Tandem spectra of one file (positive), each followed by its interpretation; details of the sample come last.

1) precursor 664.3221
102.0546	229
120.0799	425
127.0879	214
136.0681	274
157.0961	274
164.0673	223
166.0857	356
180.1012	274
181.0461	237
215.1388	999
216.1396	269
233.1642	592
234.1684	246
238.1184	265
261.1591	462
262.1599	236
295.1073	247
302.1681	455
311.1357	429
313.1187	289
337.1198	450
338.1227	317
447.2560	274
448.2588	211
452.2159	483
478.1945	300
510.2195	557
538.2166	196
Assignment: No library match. No formula scored well. Low-mass fragments fit 120.0799 C8H10N+, 102.0546 C4H8NO2+. Possible markers: 120.0799 (phenylalanine immonium). RT 4.5 min.

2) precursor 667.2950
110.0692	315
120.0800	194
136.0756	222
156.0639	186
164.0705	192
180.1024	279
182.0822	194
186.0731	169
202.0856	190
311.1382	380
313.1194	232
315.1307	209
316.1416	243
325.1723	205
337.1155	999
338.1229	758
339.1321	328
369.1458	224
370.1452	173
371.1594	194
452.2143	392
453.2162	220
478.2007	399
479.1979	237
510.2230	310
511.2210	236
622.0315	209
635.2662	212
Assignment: Likely formula C34H42N4O10 ([M+H]+, ion C34H43N4O10+). Likely class: Tetrapyrroles and derivatives. A better scan would help confirm this. RT 4.5 min.
Peak assignments: 120.0800: C8H10N+; 136.0756: C8H10NO+; 164.0705: C9H10NO2+; 180.1024: C10H14NO2+; 182.0822: C12H10N2+•; 186.0731: C6H10N4O3+•; 202.0856: C12H12NO2+; 311.1382: C18H19N2O3+; 316.1416: C20H18N3O+; 338.1229: C16H20NO7+; 339.1321: C19H19N2O4+; 371.1594: C20H23N2O5+; 478.2007: C31H28NO4+ (loss of C3H15N3O6); 479.1979: C23H31N2O9+ (loss of C11H12N2O); 511.2210: C31H31N2O5+ (loss of C3H12N2O5); 635.2662: C33H39N4O9+ (loss of CH4O)
Chance of each structure for C34H42N4O10 [M+H]+: COC(=O)C1C(=O)c2c([nH]c(CC3NC(=O)C(C)=C3CCO)c2C)C1c1[nH]c(CC2NC(=O)C(C(O)CO)=C2C)c(C)c1CCC(=O)O (in silico) 0.13; something else 0.87

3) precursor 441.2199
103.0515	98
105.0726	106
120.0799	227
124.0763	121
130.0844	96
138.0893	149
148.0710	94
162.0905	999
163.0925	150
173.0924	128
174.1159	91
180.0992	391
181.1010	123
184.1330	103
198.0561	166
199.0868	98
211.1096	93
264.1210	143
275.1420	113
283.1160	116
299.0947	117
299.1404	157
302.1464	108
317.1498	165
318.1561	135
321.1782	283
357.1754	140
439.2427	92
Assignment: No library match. No formula scored well. Low-mass fragments fit 124.0763 C7H10NO+, 120.0799 C8H10N+. Possible markers: 120.0799 (phenylalanine immonium). RT 4.5 min.

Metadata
The study covers: Homo sapiens, Rattus norvegicus
Acquired on: maXis
Preparation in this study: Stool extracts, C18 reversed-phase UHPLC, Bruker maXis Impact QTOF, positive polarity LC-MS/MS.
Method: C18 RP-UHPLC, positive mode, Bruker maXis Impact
Material: stool
Study: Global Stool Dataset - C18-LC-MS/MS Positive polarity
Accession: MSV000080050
